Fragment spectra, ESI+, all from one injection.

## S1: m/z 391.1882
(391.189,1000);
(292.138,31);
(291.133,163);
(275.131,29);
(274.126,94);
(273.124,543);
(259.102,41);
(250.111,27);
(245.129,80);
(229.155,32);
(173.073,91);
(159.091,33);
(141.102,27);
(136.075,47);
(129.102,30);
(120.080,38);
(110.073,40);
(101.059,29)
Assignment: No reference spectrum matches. Candidate ion formulas, none certain: C20H27N2O6+ (93% of fragment height). Precursor loses C6H10O4 to 245.129. Retention 3.5 min.

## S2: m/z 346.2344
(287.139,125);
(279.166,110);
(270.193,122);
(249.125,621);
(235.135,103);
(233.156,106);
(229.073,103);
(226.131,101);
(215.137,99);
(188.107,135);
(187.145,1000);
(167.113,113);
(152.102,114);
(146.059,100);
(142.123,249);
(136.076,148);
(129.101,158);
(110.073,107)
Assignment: Ion C16H32N3O5+, likely [M+H]+ of C16H31N3O5; structure open. A better scan would help confirm this. Estimated probability 0.90. Retention 3.5 min.
Annotated peaks: 129.101 C6H13N2O+ | 136.076 C8H10NO+ | 142.123 C8H16NO+ | 146.059 C9H8NO+ | 152.102 C4H14N3O3+ | 187.145 C9H19N2O2+ | 188.107 C12H14NO+ | 215.137 C10H19N2O3+ | 233.156 C15H21O2+ | 235.135 C14H19O3+
Structure candidates for C16H31N3O5 [M+H]+, most likely first: 0.09 Thr-Ile-Leu, CCC(C)C(NC(=O)C(N)C(C)O)C(=O)NC(CC(C)C)C(=O)O | 0.07 Thr-Ile-Ile, CCC(C)C(NC(=O)C(NC(=O)C(N)C(C)O)C(C)CC)C(=O)O | 0.05 Thr-Leu-Ile, CCC(C)C(NC(=O)C(CC(C)C)NC(=O)C(N)C(C)O)C(=O)O | 0.04 Thr-Leu-Leu, CC(C)CC(NC(=O)C(CC(C)C)NC(=O)C(N)C(C)O)C(=O)O | 0.75 none of these

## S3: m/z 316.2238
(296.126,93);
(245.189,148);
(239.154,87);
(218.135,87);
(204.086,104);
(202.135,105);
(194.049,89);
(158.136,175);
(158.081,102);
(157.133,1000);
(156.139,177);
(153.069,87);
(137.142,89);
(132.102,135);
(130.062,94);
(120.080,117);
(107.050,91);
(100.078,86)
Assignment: Best ion formula, uncertain: C15H30N3O4+. A better scan would help confirm this. Estimated probability 0.86. Retention 3.6 min.
Annotated peaks: 107.050 C7H7O+ | 120.080 C8H10N+ | 132.102 C6H14NO2+ | 153.069 C12H9+ | 156.139 C9H18NO+ | 157.133 C8H17N2O+ | 158.081 C7H12NO3+ | 202.135 C12H16N3+
Structure candidates for C15H29N3O4 [M+H]+, most likely first: 0.16 Leu-Ala-Leu, CC(C)CC(N)C(=O)NC(C)C(=O)NC(CC(C)C)C(=O)O | 0.08 Ala-Leu-Ile, CCC(C)C(NC(=O)C(CC(C)C)NC(=O)C(C)N)C(=O)O | 0.08 Ala-Ile-Ile, CCC(C)C(NC(=O)C(NC(=O)C(C)N)C(C)CC)C(=O)O | 0.06 Ala-Ile-Leu, CCC(C)C(NC(=O)C(C)N)C(=O)NC(CC(C)C)C(=O)O | 0.06 Ala-Leu-Leu, CC(C)CC(NC(=O)C(CC(C)C)NC(=O)C(C)N)C(=O)O | 0.56 none of these

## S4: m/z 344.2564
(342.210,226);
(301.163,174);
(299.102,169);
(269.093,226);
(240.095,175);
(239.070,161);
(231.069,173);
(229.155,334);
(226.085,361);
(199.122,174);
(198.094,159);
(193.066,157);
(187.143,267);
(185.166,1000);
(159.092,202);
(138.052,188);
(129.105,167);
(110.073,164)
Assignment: Ion C17H34N3O4+, likely [M+H]+ of C17H33N3O4; structure open. A better scan would help confirm this. Estimated probability 0.71. Retention 3.6 min.
Annotated peaks: 159.092 C10H11N2+ | 185.166 C10H21N2O+ | 187.143 C9H19N2O2+ | 229.155 C11H21N2O3+
Structure candidates for C17H33N3O4 [M+H]+, most likely first: 0.19 Val-Ile-Ile, CCC(C)C(NC(=O)C(NC(=O)C(N)C(C)C)C(C)CC)C(=O)O | 0.13 Val-Leu-Ile, CCC(C)C(NC(=O)C(CC(C)C)NC(=O)C(N)C(C)C)C(=O)O | 0.07 Val-Ile-Leu, CCC(C)C(NC(=O)C(N)C(C)C)C(=O)NC(CC(C)C)C(=O)O | 0.03 Val-Leu-Leu, CC(C)CC(NC(=O)C(CC(C)C)NC(=O)C(N)C(C)C)C(=O)O | 0.58 none of these

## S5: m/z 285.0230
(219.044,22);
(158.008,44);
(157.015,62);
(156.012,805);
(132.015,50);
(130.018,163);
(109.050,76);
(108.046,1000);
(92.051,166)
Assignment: Likely Sulfachloropyridazine, Nc1ccc(S(=O)(=O)Nc2ccc(Cl)nn2)cc1 (C10H9ClN4O2S, [M+H]+). Estimated probability 0.84. Retention 3.6 min.
Annotated peaks: 92.051 C6H6N+ | 108.046 C6H6NO+ | 130.018 C4H5ClN3+ | 156.012 C6H6NO2S+
Structure candidates for C10H9ClN4O2S [M+H]+, most likely first: 0.84 Sulfachloropyridazine, Nc1ccc(S(=O)(=O)Nc2ccc(Cl)nn2)cc1 | 0.06 Sulfaclozine, Nc1ccc(S(=O)(=O)Nc2cncc(Cl)n2)cc1 | 0.10 none of these

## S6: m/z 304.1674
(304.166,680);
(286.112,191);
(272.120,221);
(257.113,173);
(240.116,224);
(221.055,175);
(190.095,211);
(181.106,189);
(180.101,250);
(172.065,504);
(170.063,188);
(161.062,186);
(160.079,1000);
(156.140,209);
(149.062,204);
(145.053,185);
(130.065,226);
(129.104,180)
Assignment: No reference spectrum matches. No confident formula. By mass alone: 156.140 C9H18NO+, 129.104 C6H13N2O+. Retention 3.7 min.

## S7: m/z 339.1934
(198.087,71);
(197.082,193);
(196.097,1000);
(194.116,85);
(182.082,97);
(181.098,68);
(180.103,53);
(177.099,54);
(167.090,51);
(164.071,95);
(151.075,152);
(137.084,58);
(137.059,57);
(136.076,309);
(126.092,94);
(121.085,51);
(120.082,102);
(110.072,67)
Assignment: Best ion formula, uncertain: C17H27N2O5+. Another ion of the same compound would help confirm this. Estimated probability 0.58. Retention 3.7 min.
Annotated peaks: 120.082 C8H10N+ | 126.092 C7H12NO+ | 136.076 C8H10NO+ | 137.059 C8H9O2+ | 151.075 C9H11O2+ | 164.071 C9H10NO2+ | 167.090 C6H15O5+ | 180.103 C10H14NO2+ | 181.098 C9H13N2O2+ | 182.082 C9H12NO3+ | 196.097 C10H14NO3+ | 197.082 C10H13O4+

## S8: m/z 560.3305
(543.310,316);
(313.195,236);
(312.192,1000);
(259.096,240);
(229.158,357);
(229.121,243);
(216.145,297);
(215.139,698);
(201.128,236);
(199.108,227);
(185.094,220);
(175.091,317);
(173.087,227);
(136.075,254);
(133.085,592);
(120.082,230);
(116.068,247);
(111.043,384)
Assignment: Best ion formula, uncertain: C24H50NO13+. A better scan would help confirm this. Retention 3.8 min.

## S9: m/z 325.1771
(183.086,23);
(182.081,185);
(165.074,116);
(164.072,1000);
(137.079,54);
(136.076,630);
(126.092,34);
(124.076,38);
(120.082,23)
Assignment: Best ion formula, uncertain: C19H26NaO3+. Another ion of the same compound would help confirm this. Some main peaks are unassigned, so the spectrum may be mixed. Retention 3.8 min.

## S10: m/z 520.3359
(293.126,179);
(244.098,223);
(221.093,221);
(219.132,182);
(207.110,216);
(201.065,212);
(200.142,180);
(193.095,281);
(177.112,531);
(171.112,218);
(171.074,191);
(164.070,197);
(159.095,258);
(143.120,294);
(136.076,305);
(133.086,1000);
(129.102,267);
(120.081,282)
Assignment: Best ion formula, uncertain: C22H50NO12+. A better scan would help confirm this. Estimated probability 0.72. Retention 3.8 min.
Annotated peaks: 133.086 C6H13O3+ | 164.070 C9H10NO2+ | 177.112 C8H17O4+ | 200.142 C14H18N+ | 244.098 C14H14NO3+

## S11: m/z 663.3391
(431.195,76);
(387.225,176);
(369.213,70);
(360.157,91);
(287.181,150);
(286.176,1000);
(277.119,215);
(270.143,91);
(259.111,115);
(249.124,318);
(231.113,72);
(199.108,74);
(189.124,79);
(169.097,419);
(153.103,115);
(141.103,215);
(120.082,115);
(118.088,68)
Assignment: Ion C31H47N6O10+, likely [M+H]+ of C31H46N6O10; structure open. Likely class: Polypeptides. Estimated probability 0.89. Retention 3.8 min.
Annotated peaks: 118.088 C5H12NO2+ | 120.082 C8H10N+ | 141.103 C7H13N2O+ | 153.103 C8H13N2O+ | 169.097 C8H13N2O2+ | 189.124 C8H17N2O3+ | 199.108 C9H15N2O3+ | 231.113 C13H15N2O2+ | 249.124 C13H17N2O3+ | 286.176 C13H24N3O4+
Structure candidates for C31H46N6O10 [M+H]+, most likely first: 0.19 CC(NC(=O)C1CCCN1C(=O)C(NC(=O)C(Cc1ccccc1)NC(=O)C(N)CCC(=O)O)C(C)O)C(=O)NC(C(=O)O)C(C)C (in silico) | 0.81 none of these

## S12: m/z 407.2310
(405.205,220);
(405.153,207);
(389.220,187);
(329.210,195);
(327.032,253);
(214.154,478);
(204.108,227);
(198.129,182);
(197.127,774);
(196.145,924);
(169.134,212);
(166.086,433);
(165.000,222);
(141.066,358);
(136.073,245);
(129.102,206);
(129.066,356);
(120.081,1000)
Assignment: Best ion formula, uncertain: C20H31N4O5+. Estimated probability 0.56. Retention 3.9 min.
Annotated peaks: 120.081 C8H10N+ | 129.066 C5H9N2O2+ | 129.102 C6H13N2O+ | 141.066 C6H9N2O2+ | 166.086 C9H12NO2+ | 169.134 C9H17N2O+ | 196.145 C10H18N3O+ | 214.154 C10H20N3O2+ | 389.220 C20H29N4O4+ (H2O lost)
Structure candidates for C20H30N4O5 [M+H]+, most likely first: 0.22 Gln-Ile-Phe, CCC(C)C(NC(=O)C(N)CCC(N)=O)C(=O)NC(Cc1ccccc1)C(=O)O | 0.06 Gln-Leu-Phe, CC(C)CC(NC(=O)C(N)CCC(N)=O)C(=O)NC(Cc1ccccc1)C(=O)O | 0.72 none of these

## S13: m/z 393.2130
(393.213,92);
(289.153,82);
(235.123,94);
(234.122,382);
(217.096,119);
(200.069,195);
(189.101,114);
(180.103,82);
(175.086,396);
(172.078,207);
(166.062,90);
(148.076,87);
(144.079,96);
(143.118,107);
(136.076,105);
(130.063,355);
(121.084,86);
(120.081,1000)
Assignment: Ion C19H29N4O5+, likely [M+H]+ of C19H28N4O5; structure open. Likely class: Polypeptides. Estimated probability 0.93. Retention 3.9 min.
Annotated peaks: 120.081 C8H10N+ | 136.076 C8H10NO+ | 143.118 C7H15N2O+ | 144.079 C10H10N+ | 148.076 C9H10NO+ | 166.062 C7H8N3O2+ | 172.078 C11H10NO+ | 175.086 C10H11N2O+ | 180.103 C10H14NO2+ | 189.101 C11H13N2O+ | 234.122 C12H16N3O2+ | 393.213 C19H29N4O5+ precursor
Structure candidates for C19H28N4O5 [M+H]+, most likely first: 0.30 Asn-Phe-Leu, CC(C)CC(NC(=O)C(Cc1ccccc1)NC(=O)C(N)CC(N)=O)C(=O)O | 0.09 Asn-Phe-Ile, CCC(C)C(NC(=O)C(Cc1ccccc1)NC(=O)C(N)CC(N)=O)C(=O)O | 0.61 none of these

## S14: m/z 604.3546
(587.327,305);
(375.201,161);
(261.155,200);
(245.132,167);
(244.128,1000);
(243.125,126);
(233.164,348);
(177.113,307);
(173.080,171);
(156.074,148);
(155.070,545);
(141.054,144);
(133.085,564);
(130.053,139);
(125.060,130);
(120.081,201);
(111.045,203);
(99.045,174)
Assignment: Best ion formula, uncertain: C26H54NO14+. A better scan would help confirm this. Estimated probability 0.75. Retention 3.9 min.
Annotated peaks: 99.045 C5H7O2+ | 111.045 C6H7O2+ | 125.060 C7H9O2+ | 133.085 C6H13O3+ | 141.054 C7H9O3+ | 155.070 C8H11O3+ | 173.080 C8H13O4+ | 177.113 C8H17O4+ | 243.125 C12H19O5+ | 587.327 C26H51O14+ (NH3 lost)

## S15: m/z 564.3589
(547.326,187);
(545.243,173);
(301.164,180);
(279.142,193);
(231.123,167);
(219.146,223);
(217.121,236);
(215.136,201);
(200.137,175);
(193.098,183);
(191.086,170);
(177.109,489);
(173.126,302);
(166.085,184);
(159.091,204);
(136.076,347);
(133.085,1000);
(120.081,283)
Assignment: Best ion formula, uncertain: C24H54NO13+. Estimated probability 0.58. Retention 4.0 min.
Annotated peaks: 133.085 C6H13O3+ | 166.085 C9H12NO2+ | 191.086 C15H11+ | 217.121 C14H17O2+ | 231.123 C11H19O5+ | 279.142 C12H23O7+ | 301.164 C15H25O6+

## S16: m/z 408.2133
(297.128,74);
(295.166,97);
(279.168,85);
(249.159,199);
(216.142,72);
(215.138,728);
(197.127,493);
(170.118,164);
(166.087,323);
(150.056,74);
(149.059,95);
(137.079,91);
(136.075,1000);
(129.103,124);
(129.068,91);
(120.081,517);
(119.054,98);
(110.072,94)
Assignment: Ion C20H30N3O6+, likely [M+H]+ of C20H29N3O6; structure open. A better scan would help confirm this. Estimated probability 0.73. Retention 4.0 min.
Annotated peaks: 110.072 C5H8N3+ | 120.081 C8H10N+ | 129.068 C10H9+ | 129.103 C6H13N2O+ | 136.075 C8H10NO+ | 150.056 C8H8NO2+ | 166.087 C9H12NO2+ | 170.118 C9H16NO2+ | 197.127 C10H17N2O2+ | 215.138 C10H19N2O3+ | 249.159 C14H21N2O2+ | 295.166 C15H23N2O4+
Structure candidates for C20H29N3O6 [M+H]+, most likely first: 0.12 Glu-Ile-Phe, CCC(C)C(NC(=O)C(N)CCC(=O)O)C(=O)NC(Cc1ccccc1)C(=O)O | 0.06 Glu-Leu-Phe, CC(C)CC(NC(=O)C(N)CCC(=O)O)C(=O)NC(Cc1ccccc1)C(=O)O | 0.82 none of these

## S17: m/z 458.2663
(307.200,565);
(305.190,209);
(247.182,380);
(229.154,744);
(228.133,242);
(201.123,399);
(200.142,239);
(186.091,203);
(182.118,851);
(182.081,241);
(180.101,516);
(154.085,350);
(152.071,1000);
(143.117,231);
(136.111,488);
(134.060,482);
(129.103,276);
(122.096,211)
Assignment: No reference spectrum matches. Candidate ion formulas, none certain: C25H36N3O5+ (96% of fragment height). Retention 4.0 min.

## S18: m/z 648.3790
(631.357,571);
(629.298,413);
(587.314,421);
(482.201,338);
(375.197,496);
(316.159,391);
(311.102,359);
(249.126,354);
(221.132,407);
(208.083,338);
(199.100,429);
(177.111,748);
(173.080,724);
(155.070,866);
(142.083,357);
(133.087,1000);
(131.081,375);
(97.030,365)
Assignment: Best ion formula, uncertain: C28H58NO15+. A better scan would help confirm this. Estimated probability 0.76. Retention 4.1 min.
Annotated peaks: 133.087 C6H13O3+ | 155.070 C8H11O3+ | 173.080 C8H13O4+ | 177.111 C8H17O4+ | 208.083 C7H14NO6+ | 221.132 C17H17+ | 249.126 C18H17O+ | 316.159 C11H26NO9+ | 631.357 C28H55O15+ (NH3 lost)

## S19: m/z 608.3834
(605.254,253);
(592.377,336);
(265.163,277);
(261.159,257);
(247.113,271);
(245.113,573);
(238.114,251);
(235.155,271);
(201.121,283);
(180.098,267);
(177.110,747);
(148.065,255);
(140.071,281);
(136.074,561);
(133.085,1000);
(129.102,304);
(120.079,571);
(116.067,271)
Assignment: Ion formula C26H58NO14+; adduct and structure open. A better scan would help confirm this. Estimated probability 0.92. Retention 4.1 min.
Annotated peaks: 133.085 C6H13O3+ | 177.110 C8H17O4+ | 235.155 C11H23O5+ | 247.113 C18H15O+ | 265.163 C12H25O6+

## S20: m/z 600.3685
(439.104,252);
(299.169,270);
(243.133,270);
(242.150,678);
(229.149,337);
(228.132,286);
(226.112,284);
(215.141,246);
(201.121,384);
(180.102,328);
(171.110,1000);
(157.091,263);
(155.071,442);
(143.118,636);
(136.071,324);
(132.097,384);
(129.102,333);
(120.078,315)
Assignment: Ion C27H50N7O8+, likely [M+H]+ of C27H49N7O8; structure open. A better scan would help confirm this. Estimated probability 0.86. Retention 4.1 min.
Annotated peaks: 129.102 C6H13N2O+ | 136.071 C3H10N3O3+ | 143.118 C7H15N2O+ | 155.071 C8H11O3+ | 180.102 C10H14NO2+ | 215.141 C10H19N2O3+ | 226.112 C5H16N5O5+ | 228.132 C5H18N5O5+ | 242.150 C11H20N3O3+

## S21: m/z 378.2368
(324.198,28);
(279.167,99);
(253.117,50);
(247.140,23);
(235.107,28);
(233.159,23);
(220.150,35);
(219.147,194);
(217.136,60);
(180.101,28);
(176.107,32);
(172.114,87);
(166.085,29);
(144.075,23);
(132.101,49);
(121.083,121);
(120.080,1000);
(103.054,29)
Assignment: Ion C20H32N3O4+, likely [M+H]+ of C20H31N3O4; structure open. Estimated probability 0.94. Retention 4.1 min.
Annotated peaks: 120.080 C8H10N+ | 132.101 C6H14NO2+ | 172.114 C12H14N+ | 253.117 C12H17N2O4+
Structure candidates for C20H31N3O4 [M+H]+, most likely first: 0.05 Phe-Val-Ile, CCC(C)C(NC(=O)C(NC(=O)C(N)Cc1ccccc1)C(C)C)C(=O)O | 0.05 Phe-Leu-Val, CC(C)CC(NC(=O)C(N)Cc1ccccc1)C(=O)NC(C(=O)O)C(C)C | 0.04 Phe-Ile-Val, CCC(C)C(NC(=O)C(N)Cc1ccccc1)C(=O)NC(C(=O)O)C(C)C | 0.86 none of these

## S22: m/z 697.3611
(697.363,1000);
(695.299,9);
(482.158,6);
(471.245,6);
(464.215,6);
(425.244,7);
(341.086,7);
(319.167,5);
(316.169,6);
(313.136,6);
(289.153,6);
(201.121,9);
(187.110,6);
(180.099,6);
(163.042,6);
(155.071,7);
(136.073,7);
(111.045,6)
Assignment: Ion C30H58NaO16+, likely [M+Na]+ of C30H58O16; structure open. Another ion of the same compound would help confirm this. Estimated probability 0.78. Retention 4.2 min.
Annotated peaks: 111.045 C6H7O2+ | 155.071 C8H11O3+ | 471.245 C20H39O12+ | 697.363 C30H58NaO16+ precursor

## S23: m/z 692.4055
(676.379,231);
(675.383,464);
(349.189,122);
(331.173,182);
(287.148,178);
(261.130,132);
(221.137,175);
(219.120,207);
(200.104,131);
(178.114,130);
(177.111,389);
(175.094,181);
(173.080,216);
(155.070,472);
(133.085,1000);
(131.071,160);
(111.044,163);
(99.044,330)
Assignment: Best ion formula, uncertain: C30H62NO16+. Estimated probability 0.52. Retention 4.2 min.
Annotated peaks: 99.044 C5H7O2+ | 111.044 C6H7O2+ | 131.071 C6H11O3+ | 133.085 C6H13O3+ | 155.070 C8H11O3+ | 173.080 C8H13O4+ | 177.111 C8H17O4+ | 221.137 C10H21O5+ | 261.130 C19H17O+ | 287.148 C14H23O6+ | 675.383 C30H59O16+ (NH3 lost) | 676.379 C29H58NO16+ (CH4 lost)

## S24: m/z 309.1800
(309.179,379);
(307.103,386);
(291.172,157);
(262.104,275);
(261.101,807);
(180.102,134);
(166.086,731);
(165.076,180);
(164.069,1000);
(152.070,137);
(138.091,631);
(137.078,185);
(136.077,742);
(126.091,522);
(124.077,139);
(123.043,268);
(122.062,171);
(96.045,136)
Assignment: Best ion formula, uncertain: C16H25N2O4+. A better scan would help confirm this. Estimated probability 0.76. Retention 4.2 min.
Annotated peaks: 96.045 C5H6NO+ | 122.062 C7H8NO+ | 123.043 C7H7O2+ | 124.077 C7H10NO+ | 126.091 C7H12NO+ | 136.077 C8H10NO+ | 138.091 C8H12NO+ | 152.070 C8H10NO2+ | 166.086 C9H12NO2+ | 180.102 C10H14NO2+ | 291.172 C16H23N2O3+ (H2O lost) | 309.179 C16H25N2O4+ precursor

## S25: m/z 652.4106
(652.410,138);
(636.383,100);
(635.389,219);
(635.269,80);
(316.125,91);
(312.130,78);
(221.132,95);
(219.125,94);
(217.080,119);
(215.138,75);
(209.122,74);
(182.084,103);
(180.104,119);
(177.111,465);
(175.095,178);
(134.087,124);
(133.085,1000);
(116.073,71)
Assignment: Likely HO-PEG14-OH, OCCOCCOCCOCCOCCOCCOCCOCCOCCOCCOCCOCCOCCOCCO (C28H58O15, [M+NH4]+). Likely class: Organooxygen compounds. Estimated probability 0.83. Retention 4.2 min.
Annotated peaks: 133.085 C6H13O3+ | 175.095 C8H15O4+ | 177.111 C8H17O4+ | 180.104 C10H14NO2+ | 221.132 C17H17+ | 312.130 C11H22NO9+ | 316.125 C10H22NO10+ | 635.389 C28H59O15+ (NH3 lost) | 636.383 C27H58NO15+ (CH4 lost) | 652.410 C28H62NO15+ precursor
Structure candidates for C28H58O15 [M+NH4]+, most likely first: 0.83 HO-PEG14-OH, OCCOCCOCCOCCOCCOCCOCCOCCOCCOCCOCCOCCOCCOCCO | 0.17 none of these

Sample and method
Listed for the study as a whole: Homo sapiens, Rattus norvegicus
Mass spectrometer: maXis
Preparation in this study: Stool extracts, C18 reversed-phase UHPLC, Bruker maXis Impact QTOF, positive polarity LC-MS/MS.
Material: stool
Method: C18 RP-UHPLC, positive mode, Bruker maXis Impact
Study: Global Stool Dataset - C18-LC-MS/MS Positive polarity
Keywords: Stool
